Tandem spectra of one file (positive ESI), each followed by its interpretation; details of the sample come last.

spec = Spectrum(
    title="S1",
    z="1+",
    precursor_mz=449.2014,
    data=[(87.0446, 100, "C4H7O2+"), (155.0703, 97, "C8H11O3+"), (173.0812, 33, "C8H13O4+"), (259.1172, 23, "C12H19O6+ (loss of C8H14O5)"), (191.0915, 21, "C8H15O5+"), (105.0551, 16, "C4H9O3+"), (95.0495, 15, "C6H7O+"), (93.0703, 14, "C7H9+"), (413.1968, 14), (95.0859, 13, "C7H11+"), (109.0652, 13, "C7H9O+"), (105.0705, 12, "C8H9+"), (107.0861, 12, "C8H11+"), (91.0548, 12, "C7H7+"), (121.0651, 12, "C8H9O+"), (119.0858, 11, "C9H11+"), (145.1008, 11), (121.1013, 11), (143.0856, 10, "C11H11+"), (131.0856, 10, "C10H11+"), (431.2068, 10), (157.1014, 10, "C12H13+")]
)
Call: [M+H]+ of C20H32O11; a weak lead is CC(O)CC(=O)OC(C)CC(=O)OC(C)CC(=O)OC(C)CC(=O)OC(C)CC(=O)O or something close to it. Likely class: Carboxylic acids and derivatives. tR 428 s.
Structure candidates for C20H32O11 [M+H]+, most likely first: CC(O)CC(=O)OC(C)CC(=O)OC(C)CC(=O)OC(C)CC(=O)OC(C)CC(=O)O (31%); other (69%)

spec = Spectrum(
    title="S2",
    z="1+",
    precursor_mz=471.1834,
    data=[(471.1836, 100, "precursor"), (281.0994, 42, "C12H18NaO6+ (loss of C8H14O5)"), (299.1100, 25, "C12H20NaO7+ (loss of C8H12O4)"), (195.0628, 25, "C8H12NaO4+"), (367.1362, 18, "C16H24NaO8+ (loss of C4H8O3)"), (213.0732, 17, "C8H14NaO5+"), (385.1467, 15, "C16H26NaO9+ (loss of C4H6O2)")]
)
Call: [M+Na]+ of C20H32O11, probably CC(O)CC(=O)OC(C)CC(=O)OC(C)CC(=O)OC(C)CC(=O)OC(C)CC(=O)O. tR 428 s.
Structure candidates for C20H32O11 [M+Na]+, most likely first: CC(O)CC(=O)OC(C)CC(=O)OC(C)CC(=O)OC(C)CC(=O)OC(C)CC(=O)O (78%); other (22%)

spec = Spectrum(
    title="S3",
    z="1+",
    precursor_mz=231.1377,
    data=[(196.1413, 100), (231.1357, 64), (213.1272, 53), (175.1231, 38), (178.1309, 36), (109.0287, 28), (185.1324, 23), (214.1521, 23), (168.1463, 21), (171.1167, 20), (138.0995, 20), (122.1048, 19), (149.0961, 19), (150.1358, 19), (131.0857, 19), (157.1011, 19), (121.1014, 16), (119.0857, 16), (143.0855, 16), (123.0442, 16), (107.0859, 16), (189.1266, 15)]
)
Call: Precursor loses H2O to 213.1272, C2H2O to 189.1266, CH2O2 to 185.1324, C2H4O2 to 171.1167. Low-mass fragments fit 171.1167 C13H15+, 157.1011 C12H13+, 149.0961 C10H13O+, 143.0855 C11H11+, 131.0857 C10H11+, 123.0442 C7H7O2+, 119.0857 C9H11+, 109.0287 C6H5O2+, 107.0859 C8H11+. tR 413 s.

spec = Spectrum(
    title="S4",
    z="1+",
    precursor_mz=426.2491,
    data=[(181.1223, 100, "C11H17O2+"), (408.2302, 71), (163.1118, 19, "C11H15O+"), (215.1272, 13, "C11H19O4+"), (125.0599, 13, "C7H9O2+"), (345.1694, 7, "C20H25O5+ (loss of C2H11NO2)"), (391.1708, 7), (109.0652, 7, "C7H9O+"), (91.0548, 7, "C7H7+"), (93.0704, 6, "C7H9+"), (373.2014, 6, "C22H29O5+ (loss of 2 H2O + NH3)"), (81.0704, 6, "C6H9+"), (145.1012, 6), (95.0497, 6, "C6H7O+"), (105.0702, 5, "C8H9+"), (363.1804, 5, "C20H27O6+ (loss of C2H9NO)"), (107.0859, 5, "C8H11+"), (119.0857, 5, "C9H11+"), (79.0549, 5, "C6H7+"), (121.1013, 5), (97.0652, 4, "C6H9O+"), (95.0861, 4, "C7H11+")]
)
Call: Ion formula probably C22H36NO7+. This spectrum alone may not be enough to confirm it. tR 419 s.

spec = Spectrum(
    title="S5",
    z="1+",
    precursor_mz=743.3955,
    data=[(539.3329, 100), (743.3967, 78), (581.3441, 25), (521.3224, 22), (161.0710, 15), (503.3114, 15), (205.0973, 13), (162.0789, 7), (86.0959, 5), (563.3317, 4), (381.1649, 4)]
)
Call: Precursor loses C6H10O5 to 581.3441. Low-mass fragments fit 86.0959 C5H12N+. Ranked ion formulas (unconfirmed): C36H59N2O14+, score 0.26. tR 418 s.

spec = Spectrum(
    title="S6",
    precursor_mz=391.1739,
    data=[(391.1720, 100, "precursor"), (149.0234, 73, "C8H5O3+"), (109.0652, 13, "C7H9O+"), (81.0705, 9, "C6H9+"), (93.0704, 9, "C7H9+"), (107.0861, 8, "C8H11+"), (121.0650, 8, "C8H9O+"), (79.0549, 8, "C6H7+"), (373.2014, 7), (105.0703, 7, "C8H9+"), (135.0805, 7, "C9H11O+"), (119.0857, 7, "C9H11+"), (91.0548, 7, "C7H7+"), (85.0654, 7, "C5H9O+"), (373.1631, 7, "C19H26NaO6+ (loss of H2O)"), (95.0496, 7, "C6H7O+"), (131.0857, 6, "C10H11+"), (147.0806, 6, "C10H11O+"), (157.1014, 6, "C12H13+"), (145.1012, 6), (355.1910, 5), (167.0341, 5, "C8H7O4+")]
)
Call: Ion formula probably C19H28NaO7+. This scan alone may not settle the call. tR 410 s.

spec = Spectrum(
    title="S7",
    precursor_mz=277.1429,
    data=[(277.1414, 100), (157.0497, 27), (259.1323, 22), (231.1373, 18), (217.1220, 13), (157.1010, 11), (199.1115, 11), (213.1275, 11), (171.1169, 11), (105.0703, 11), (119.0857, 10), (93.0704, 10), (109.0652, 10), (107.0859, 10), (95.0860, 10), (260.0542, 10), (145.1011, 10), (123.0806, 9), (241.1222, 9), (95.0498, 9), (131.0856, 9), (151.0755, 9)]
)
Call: Precursor loses H2O to 259.1323, CH2O2 to 231.1373, C2H4O2 to 217.1220, CH2O2 + H2O to 213.1275. Low-mass fragments fit 171.1169 C13H15+, 157.1010 C12H13+, 157.0497 C7H9O4+, 131.0856 C10H11+, 123.0806 C8H11O+, 119.0857 C9H11+, 109.0652 C7H9O+, 107.0859 C8H11+, 105.0703 C8H9+, 95.0860 C7H11+, 95.0498 C6H7O+, 93.0704 C7H9+. tR 412 s.

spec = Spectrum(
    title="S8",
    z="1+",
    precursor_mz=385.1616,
    data=[(385.1618, 100, "precursor"), (302.1122, 71, "C15H19NaO5+•"), (173.0572, 24, "C9H10NaO2+"), (274.1174, 17, "C14H19NaO4+•")]
)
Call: Ion formula probably C20H26NaO6+. tR 417 s.

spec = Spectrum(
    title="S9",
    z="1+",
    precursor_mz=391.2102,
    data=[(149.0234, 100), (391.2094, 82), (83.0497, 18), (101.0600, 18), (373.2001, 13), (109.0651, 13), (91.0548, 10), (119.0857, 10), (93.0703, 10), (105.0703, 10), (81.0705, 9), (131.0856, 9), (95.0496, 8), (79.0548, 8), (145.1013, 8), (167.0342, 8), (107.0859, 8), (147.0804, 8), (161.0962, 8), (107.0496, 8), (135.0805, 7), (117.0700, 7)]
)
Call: Precursor loses H2O to 373.2001. Ranked ion formulas (unconfirmed): C22H31O6+, score 0.86. Assuming C22H31O6+: main product ions: 373.2001 C22H29O5+, 167.0342 C8H7O4+, 161.0962 C11H13O+, 149.0234 C8H5O3+, 147.0804 C10H11O+, 135.0805 C9H11O+, 131.0856 C10H11+, 119.0857 C9H11+, 117.0700 C9H9+, 109.0651 C7H9O+, 107.0859 C8H11+, 107.0496 C7H7O+, 105.0703 C8H9+, 101.0600 C5H9O2+, 95.0496 C6H7O+, 93.0703 C7H9+, 91.0548 C7H7+, 83.0497 C5H7O+, 81.0705 C6H9+, 79.0548 C6H7+. tR 444 s.

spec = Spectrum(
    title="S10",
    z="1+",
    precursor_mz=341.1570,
    data=[(341.1580, 100, "precursor"), (241.1045, 55, "C10H18NaO5+ (loss of C5H8O2)"), (223.0941, 28, "C10H16NaO4+ (loss of C5H10O3)"), (141.0523, 7, "C5H10NaO3+"), (109.0652, 4, "C7H9O+"), (93.0703, 4, "C7H9+"), (81.0705, 4, "C6H9+"), (123.0807, 4, "C8H11O+"), (119.0859, 4, "C9H11+"), (105.0702, 4, "C8H9+"), (91.0547, 3, "C7H7+"), (95.0861, 3, "C7H11+"), (131.0857, 3, "C10H11+"), (121.0651, 3, "C8H9O+"), (121.1015, 3), (149.0961, 3, "C10H13O+ (loss of C5H13NaO6)"), (145.1015, 3), (79.0542, 3, "C6H7+"), (143.0858, 3, "C11H11+ (loss of C4H15NaO7)"), (107.0860, 3, "C8H11+"), (133.1012, 3), (157.1012, 3, "C12H13+ (loss of C3H13NaO7)")]
)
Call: Ion formula probably C15H26NaO7+. This spectrum alone may not be enough to confirm it. tR 433 s.

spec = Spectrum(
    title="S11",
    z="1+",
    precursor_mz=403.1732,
    data=[(403.1724, 100, "precursor"), (359.1827, 17, "C19H28NaO5+ (loss of CO2)"), (385.1631, 8, "C20H26NaO6+ (loss of H2O)"), (109.0653, 6, "C7H9O+"), (81.0704, 5, "C6H9+"), (93.0703, 5, "C7H9+"), (105.0703, 4, "C8H9+"), (119.0857, 4, "C9H11+"), (147.0803, 4, "C10H11O+"), (107.0860, 4, "C8H11+"), (91.0548, 4, "C7H7+"), (135.0805, 4, "C9H11O+"), (121.0652, 4, "C8H9O+"), (95.0495, 4, "C6H7O+"), (133.1014, 4), (79.0549, 3, "C6H7+"), (97.0653, 3, "C6H9O+"), (109.1012, 3, "C8H13+"), (145.1011, 3), (161.0957, 3, "C11H13O+"), (131.0856, 3, "C10H11+"), (385.2030, 3)]
)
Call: Ion formula probably C20H28NaO7+. tR 425 s.

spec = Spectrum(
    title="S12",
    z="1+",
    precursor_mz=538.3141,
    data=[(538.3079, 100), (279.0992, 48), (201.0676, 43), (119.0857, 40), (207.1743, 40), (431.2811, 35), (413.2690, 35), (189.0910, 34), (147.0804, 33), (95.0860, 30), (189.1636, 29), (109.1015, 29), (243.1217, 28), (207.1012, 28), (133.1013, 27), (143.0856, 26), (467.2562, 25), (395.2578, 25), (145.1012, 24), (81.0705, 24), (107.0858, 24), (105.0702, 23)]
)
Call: Ranked ion formulas (unconfirmed): C25H49NO9P+, score 0.54. Top candidate: [M+H]+ of C25H48NO9P. Assuming C25H49NO9P+: main product ions: 467.2562 C25H40O6P+, 279.0992 C11H20O6P+, 207.1743 C14H23O+, 207.1012 C12H15O3+, 201.0676 C9H14O3P+, 189.1636 C14H21+, 189.0910 C12H13O2+, 147.0804 C10H11O+, 143.0856 C11H11+, 119.0857 C9H11+, 109.1015 C8H13+, 107.0858 C8H11+, 105.0702 C8H9+, 95.0860 C7H11+, 81.0705 C6H9+. tR 446 s.

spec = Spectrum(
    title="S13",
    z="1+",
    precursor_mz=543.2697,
    data=[(507.2931, 100, "C26H44NaO8+ (loss of HCl)"), (543.2713, 73, "precursor"), (283.1151, 17, "C12H20NaO6+"), (489.2818, 5), (265.1042, 5, "C12H18NaO5+")]
)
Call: Ion formula probably C26H45ClNaO8+. tR 446 s.

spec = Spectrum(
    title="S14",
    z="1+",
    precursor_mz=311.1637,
    data=[(311.1644, 100, "precursor"), (293.1517, 97), (203.1548, 91), (265.1597, 86, "C19H21O+ (loss of CH2O2)"), (223.1481, 64, "C17H19+ (loss of C3H4O3)"), (123.0807, 54, "C8H11O+ (loss of C12H12O2)"), (133.1013, 38), (183.1167, 37, "C14H15+ (loss of C6H8O3)"), (97.0653, 35, "C6H9O+"), (145.1013, 34), (109.0652, 33, "C7H9O+"), (119.0858, 33, "C9H11+ (loss of C11H12O3)"), (107.0859, 32, "C8H11+"), (93.0704, 32, "C7H9+"), (81.0705, 30, "C6H9+"), (111.0807, 30, "C7H11O+"), (209.1173, 30, "C12H17O3+ (loss of C8H6)"), (121.1014, 29), (95.0860, 29, "C7H11+"), (157.1012, 28, "C12H13+ (loss of C8H10O3)"), (267.1389, 27, "C18H19O2+ (loss of C2H4O)"), (217.1219, 27, "C14H17O2+ (loss of C6H6O)")]
)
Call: The ion is C20H23O3+. tR 427 s.
Structure candidates for C20H24O4 [M+H-H2O]+, most likely first: Crocetin, CC(C=CC=C(C)C(=O)O)=CC=CC=C(C)C=CC=C(C)C(=O)O (34%); other (66%)

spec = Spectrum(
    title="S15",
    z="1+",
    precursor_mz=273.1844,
    data=[(273.1846, 100, "precursor"), (150.0914, 20), (229.1584, 10, "C16H21O+ (loss of C2H4O)"), (255.1740, 8, "C18H23O+ (loss of H2O)"), (122.0966, 6), (215.0469, 6), (145.1011, 6), (119.0857, 6, "C9H11+ (loss of C9H14O2)"), (135.0804, 5, "C9H11O+ (loss of C9H14O)"), (175.0154, 5), (95.0860, 5, "C7H11+ (loss of C11H14O2)"), (107.0859, 5, "C8H11+ (loss of C10H14O2)"), (171.1169, 5, "C13H15+ (loss of C5H10O2)"), (213.1267, 5, "C15H17O+ (loss of C3H8O)"), (217.0856, 5), (157.1011, 4, "C12H13+ (loss of C6H12O2)"), (173.0958, 4, "C12H13O+ (loss of C6H12O)"), (81.0704, 4, "C6H9+ (loss of C12H16O2)"), (159.1168, 4, "C12H15+ (loss of C6H10O2)"), (105.0702, 4, "C8H9+ (loss of C10H16O2)"), (93.0703, 4, "C7H9+ (loss of C11H16O2)"), (187.0157, 4)]
)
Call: The ion is C18H25O2+. tR 447 s.

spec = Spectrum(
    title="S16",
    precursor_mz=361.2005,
    data=[(361.2008, 100, "precursor"), (343.1541, 48), (109.0652, 30, "C7H9O+"), (157.0414, 27), (81.0705, 27, "C6H9+"), (105.0704, 25, "C8H9+"), (107.0859, 24, "C8H11+"), (173.0962, 24, "C12H13O+ (loss of C9H16O4)"), (119.0857, 24, "C9H11+"), (93.0705, 22, "C7H9+"), (121.0649, 22, "C8H9O+"), (95.0860, 22, "C7H11+"), (131.0858, 21, "C10H11+"), (91.0546, 21, "C7H7+"), (95.0497, 21, "C6H7O+"), (343.1918, 21, "C21H27O4+ (loss of H2O)"), (161.0961, 21, "C11H13O+"), (133.1013, 21), (117.0702, 20, "C9H9+"), (315.1594, 20, "C19H23O4+ (loss of C2H6O)"), (79.0549, 19, "C6H7+"), (269.1539, 19, "C18H21O2+ (loss of C3H8O3)")]
)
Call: The ion is C21H29O5+. tR 423 s.

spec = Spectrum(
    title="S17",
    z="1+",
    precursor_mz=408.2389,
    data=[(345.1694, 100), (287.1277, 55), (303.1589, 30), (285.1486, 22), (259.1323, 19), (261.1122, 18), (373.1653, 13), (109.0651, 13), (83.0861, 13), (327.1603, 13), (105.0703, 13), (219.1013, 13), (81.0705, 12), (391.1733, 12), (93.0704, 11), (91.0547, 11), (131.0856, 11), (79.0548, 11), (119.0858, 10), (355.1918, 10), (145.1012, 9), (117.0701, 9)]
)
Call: Low-mass fragments fit 131.0856 C10H11+, 119.0858 C9H11+, 117.0701 C9H9+, 109.0651 C7H9O+, 105.0703 C8H9+, 93.0704 C7H9+, 91.0547 C7H7+, 83.0861 C6H11+, 81.0705 C6H9+, 79.0548 C6H7+. Ranked ion formulas (unconfirmed): C22H34NO6+, score 0.32. tR 416 s.

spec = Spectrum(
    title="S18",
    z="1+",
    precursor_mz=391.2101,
    data=[(149.0233, 100, "C8H5O3+"), (391.2098, 78, "precursor"), (181.1226, 17, "C11H17O2+"), (109.0650, 15, "C7H9O+"), (81.0705, 12, "C6H9+"), (105.0703, 11, "C8H9+"), (131.0856, 10, "C10H11+"), (373.2010, 10, "C22H29O5+ (loss of H2O)"), (93.0702, 10, "C7H9+"), (91.0547, 10, "C7H7+"), (95.0495, 9, "C6H7O+"), (167.0339, 9, "C8H7O4+"), (163.1119, 8, "C11H15O+"), (79.0548, 8, "C6H7+"), (119.0857, 8, "C9H11+"), (121.0650, 8, "C8H9O+"), (107.0860, 8, "C8H11+"), (145.1012, 8), (355.1902, 8, "C22H27O4+ (loss of 2 H2O)"), (373.1627, 8), (133.0650, 8, "C9H9O+"), (133.1014, 7)]
)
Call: C22H31O6+; most likely C22H30O6 as [M+H]+. No structure assigned. This scan alone may not settle the call. tR 414 s.

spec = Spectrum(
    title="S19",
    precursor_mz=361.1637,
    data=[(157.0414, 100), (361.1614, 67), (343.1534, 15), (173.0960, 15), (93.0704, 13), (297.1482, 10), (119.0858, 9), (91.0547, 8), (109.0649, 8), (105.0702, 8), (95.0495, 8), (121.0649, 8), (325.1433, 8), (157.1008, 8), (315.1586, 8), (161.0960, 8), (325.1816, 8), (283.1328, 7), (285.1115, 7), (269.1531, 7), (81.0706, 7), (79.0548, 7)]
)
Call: Precursor loses H2O to 343.1534. Low-mass fragments fit 157.1008 C12H13+, 121.0649 C8H9O+, 119.0858 C9H11+, 109.0649 C7H9O+, 105.0702 C8H9+, 95.0495 C6H7O+, 93.0704 C7H9+, 91.0547 C7H7+, 81.0706 C6H9+, 79.0548 C6H7+. tR 413 s.

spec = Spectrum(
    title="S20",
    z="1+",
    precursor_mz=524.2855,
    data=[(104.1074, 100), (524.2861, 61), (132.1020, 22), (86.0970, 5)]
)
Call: Low-mass fragments fit 132.1020 C6H14NO2+, 104.1074 C5H14NO+. Ranked ion formulas (unconfirmed): C27H42NO9+, score 0.84. tR 438 s.

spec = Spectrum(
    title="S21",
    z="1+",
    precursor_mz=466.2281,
    data=[(155.0702, 100, "C8H11O3+"), (87.0446, 71, "C4H7O2+"), (259.1175, 39, "C12H19O6+"), (173.0809, 34, "C8H13O4+"), (191.0914, 21, "C8H15O5+"), (277.1280, 17, "C12H21O7+ (loss of C8H15NO4)"), (105.0550, 13, "C4H9O3+"), (241.1067, 9, "C12H17O5+"), (345.1543, 9, "C16H25O8+ (loss of C4H11NO3)"), (363.1649, 5, "C16H27O9+ (loss of C4H9NO2)")]
)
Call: [M+NH4]+ of C20H32O11, probably CC(O)CC(=O)OC(C)CC(=O)OC(C)CC(=O)OC(C)CC(=O)OC(C)CC(=O)O. Likely class: Carboxylic acids and derivatives. tR 428 s.
Structure candidates for C20H32O11 [M+NH4]+, most likely first: CC(O)CC(=O)OC(C)CC(=O)OC(C)CC(=O)OC(C)CC(=O)OC(C)CC(=O)O (74%); other (26%)

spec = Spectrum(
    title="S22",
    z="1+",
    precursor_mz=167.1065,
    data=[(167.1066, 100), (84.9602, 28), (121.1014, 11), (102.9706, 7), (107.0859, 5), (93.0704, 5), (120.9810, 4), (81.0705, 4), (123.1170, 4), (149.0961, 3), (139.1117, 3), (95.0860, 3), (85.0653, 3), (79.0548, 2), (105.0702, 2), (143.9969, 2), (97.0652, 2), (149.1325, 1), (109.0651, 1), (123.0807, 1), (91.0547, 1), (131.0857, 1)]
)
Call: C10H15O2+; most likely C10H14O2 as [M+H]+. No structure assigned. tR 432 s.

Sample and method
Source given for the study: environmental samples
Mass spectrometer: Q Exactive
Preparation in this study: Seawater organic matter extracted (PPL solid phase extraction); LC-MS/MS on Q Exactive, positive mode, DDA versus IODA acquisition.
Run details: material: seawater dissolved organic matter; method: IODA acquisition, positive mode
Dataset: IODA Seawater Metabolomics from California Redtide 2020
